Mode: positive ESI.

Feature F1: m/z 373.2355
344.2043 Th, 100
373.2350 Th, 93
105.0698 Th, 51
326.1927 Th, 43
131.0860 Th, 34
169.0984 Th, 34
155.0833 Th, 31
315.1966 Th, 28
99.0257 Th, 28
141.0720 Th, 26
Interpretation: Composition C21H34NaO4+; not identified further. Another ion of the same compound would help confirm this. RT 251 s.

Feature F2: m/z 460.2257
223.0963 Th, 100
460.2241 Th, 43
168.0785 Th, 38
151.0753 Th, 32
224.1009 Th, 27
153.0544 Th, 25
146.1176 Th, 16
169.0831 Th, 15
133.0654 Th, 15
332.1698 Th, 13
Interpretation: Unassigned. RT 253 s.

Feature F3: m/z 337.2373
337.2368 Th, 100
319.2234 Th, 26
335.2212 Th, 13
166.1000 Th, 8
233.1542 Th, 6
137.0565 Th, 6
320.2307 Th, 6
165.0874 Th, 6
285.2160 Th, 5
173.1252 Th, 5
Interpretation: Ion formula probably C20H33O4+. RT 260 s.

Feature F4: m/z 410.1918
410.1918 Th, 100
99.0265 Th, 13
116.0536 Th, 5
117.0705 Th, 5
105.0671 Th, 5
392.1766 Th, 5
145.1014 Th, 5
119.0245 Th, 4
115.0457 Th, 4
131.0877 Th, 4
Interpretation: Small ions: 145.1014 C11H13+, 117.0705 C9H9+. RT 264 s.

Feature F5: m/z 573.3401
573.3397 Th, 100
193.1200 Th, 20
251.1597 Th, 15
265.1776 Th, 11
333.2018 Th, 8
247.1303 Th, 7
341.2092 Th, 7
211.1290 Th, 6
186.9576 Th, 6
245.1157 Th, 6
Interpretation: Ion formula probably C31H50NaO8+. (p = 0.53). RT 270 s.
Peaks:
  573.3397 precursor
  333.2018 C18H30NaO4+
  265.1776 C14H26NaO3+
  247.1303 C13H20NaO3+
  211.1290 C10H20NaO3+
  193.1200 C10H18NaO2+

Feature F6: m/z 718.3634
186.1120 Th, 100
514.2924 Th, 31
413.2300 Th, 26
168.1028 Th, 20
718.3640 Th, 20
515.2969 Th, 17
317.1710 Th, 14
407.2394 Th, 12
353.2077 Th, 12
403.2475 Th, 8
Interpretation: Small ions: 168.1028 C9H14NO2+. RT 271 s.

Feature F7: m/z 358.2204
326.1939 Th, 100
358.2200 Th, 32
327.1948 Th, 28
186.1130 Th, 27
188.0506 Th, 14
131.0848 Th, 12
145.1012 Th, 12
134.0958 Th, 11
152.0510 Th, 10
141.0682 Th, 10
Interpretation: Precursor loses CH4O to 326.1939. Small ions: 145.1012 C11H13+, 134.0958 C9H12N+, 131.0848 C10H11+. RT 273 s.

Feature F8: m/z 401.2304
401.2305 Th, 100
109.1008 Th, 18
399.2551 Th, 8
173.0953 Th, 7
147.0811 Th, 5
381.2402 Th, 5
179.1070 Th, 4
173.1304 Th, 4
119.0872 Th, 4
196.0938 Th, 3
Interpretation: Ion formula probably C22H34NaO5+. This scan alone may not settle the call. (p = 0.82). RT 273 s.
Peaks:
  401.2305 precursor
  179.1070 C11H15O2+
  173.0953 C12H13O+
  147.0811 C10H11O+
  109.1008 C8H13+
Ranked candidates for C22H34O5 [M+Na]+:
  vitexilactone, CC(=O)OC1CC(C)C(O)(CCC2=CC(=O)OC2)C2(C)CCCC(C)(C)C12 (0.32)
  CC(=O)OC1CC(C)C(O)(CCC2C=COC2=O)C2(C)CCCC(C)(C)C12 (0.04)
  CC(=O)OC1CC(C)C(O)(CCC2=CCOC2=O)C2(C)CCCC(C)(C)C12 (0.04)
  other (0.60)

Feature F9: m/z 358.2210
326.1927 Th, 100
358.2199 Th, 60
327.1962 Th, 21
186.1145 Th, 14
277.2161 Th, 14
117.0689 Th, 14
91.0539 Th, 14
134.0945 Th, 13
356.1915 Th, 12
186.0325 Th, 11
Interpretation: Precursor loses CH4O to 326.1927. Small ions: 91.0539 C7H7+. RT 274 s.

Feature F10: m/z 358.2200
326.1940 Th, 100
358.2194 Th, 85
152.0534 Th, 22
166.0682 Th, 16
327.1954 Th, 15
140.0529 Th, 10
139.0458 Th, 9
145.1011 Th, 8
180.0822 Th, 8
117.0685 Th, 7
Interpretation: Precursor loses CH4O to 326.1940. Small ions: 145.1011 C11H13+. RT 278 s.

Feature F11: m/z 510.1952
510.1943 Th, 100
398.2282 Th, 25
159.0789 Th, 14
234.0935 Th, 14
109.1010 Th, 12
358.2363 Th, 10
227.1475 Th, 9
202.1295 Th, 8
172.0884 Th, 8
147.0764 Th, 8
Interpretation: Small ions: 109.1010 C8H13+. RT 280 s.

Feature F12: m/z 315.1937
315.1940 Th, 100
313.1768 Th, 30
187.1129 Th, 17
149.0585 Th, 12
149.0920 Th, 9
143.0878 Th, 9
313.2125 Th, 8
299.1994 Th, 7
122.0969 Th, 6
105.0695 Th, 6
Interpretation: Composition C20H27O3+; not identified further. This scan alone may not settle the call. RT 282 s.

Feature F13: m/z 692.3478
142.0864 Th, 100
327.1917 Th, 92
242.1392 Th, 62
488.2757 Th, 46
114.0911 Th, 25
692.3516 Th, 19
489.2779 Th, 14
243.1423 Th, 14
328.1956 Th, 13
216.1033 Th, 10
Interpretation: Ion C37H50N5O6S+, likely [M+H]+ of C37H49N5O6S; structure open. Another ion of the same compound would help confirm this. (p = 0.72). RT 283 s.
Peaks:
  692.3516 precursor
  327.1917 C16H27N2O5+
  142.0864 C7H12NO2+
  114.0911 C6H12NO+

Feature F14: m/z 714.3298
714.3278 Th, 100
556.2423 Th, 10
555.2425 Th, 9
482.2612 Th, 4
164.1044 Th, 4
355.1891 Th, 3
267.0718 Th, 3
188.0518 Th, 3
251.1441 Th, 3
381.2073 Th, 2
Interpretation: Ion C37H49N5NaO6S+, likely [M+Na]+ of C37H49N5O6S; structure open. This scan alone may not settle the call. (p = 0.72). RT 283 s.
Peaks:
  714.3278 precursor
  164.1044 C8H15NNaO+

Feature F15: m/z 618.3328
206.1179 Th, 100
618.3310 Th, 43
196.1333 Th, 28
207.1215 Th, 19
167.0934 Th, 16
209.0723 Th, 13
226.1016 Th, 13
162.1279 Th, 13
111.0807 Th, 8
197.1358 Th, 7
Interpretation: Small ions: 162.1279 C11H16N+, 111.0807 C7H11O+. RT 292 s.

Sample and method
Organism: Cyanobacteria
Instrument: maXis
Project: Cyanobacteria Plate 32 33 34
Keywords: cyanobacterial extracts
